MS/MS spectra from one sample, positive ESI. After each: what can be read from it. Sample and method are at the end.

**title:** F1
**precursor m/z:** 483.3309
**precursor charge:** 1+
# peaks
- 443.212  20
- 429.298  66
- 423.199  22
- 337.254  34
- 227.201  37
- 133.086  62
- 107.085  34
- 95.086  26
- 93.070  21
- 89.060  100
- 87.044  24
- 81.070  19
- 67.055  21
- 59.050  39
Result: Precursor loses 3 H2O to 429.298. Small ions: 107.085 C8H11+, 95.086 C7H11+, 93.070 C7H9+, 89.060 C4H9O2+, 87.044 C4H7O2+, 81.070 C6H9+, 67.055 C5H7+, 59.050 C3H7O+. No confident formula. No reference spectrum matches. Retention 4.7 min.

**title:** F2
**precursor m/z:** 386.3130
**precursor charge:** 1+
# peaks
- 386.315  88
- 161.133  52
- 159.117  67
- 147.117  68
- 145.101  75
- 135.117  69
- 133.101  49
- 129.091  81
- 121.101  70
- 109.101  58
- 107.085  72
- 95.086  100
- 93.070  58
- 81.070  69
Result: Ion formula C26H41O2+; adduct and structure open. Likely class: Steroids and steroid derivatives. The selected precursor is its M+1 isotope peak. (p = 0.97). Retention 4.8 min.

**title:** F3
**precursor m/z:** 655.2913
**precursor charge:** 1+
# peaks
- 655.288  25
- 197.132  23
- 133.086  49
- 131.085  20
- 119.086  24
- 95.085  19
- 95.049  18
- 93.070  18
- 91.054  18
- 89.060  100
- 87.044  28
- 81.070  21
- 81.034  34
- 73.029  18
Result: Tentative formulas, best first: C27H47N2O16+ 0.53. Assuming C27H47N2O16+: fragments: 197.132 C15H17+, 131.085 C10H11+, 119.086 C9H11+, 95.085 C7H11+, 95.049 C6H7O+, 93.070 C7H9+, 91.054 C7H7+, 89.060 C4H9O2+, 87.044 C4H7O2+, 81.070 C6H9+, 81.034 C5H5O+, 73.029 C3H5O2+. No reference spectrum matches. Retention 5.0 min.

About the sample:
Species: Homo sapiens
Mass spectrometer: Q Exactive
Study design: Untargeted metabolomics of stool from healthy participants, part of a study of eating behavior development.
Method: C18 RP-UHPLC, Q Exactive, positive mode
Material: stool
Clinical group: healthy
Extract: ethanol-water (9:1)
Dataset: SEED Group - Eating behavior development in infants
Tags: Metabolomics
Accession: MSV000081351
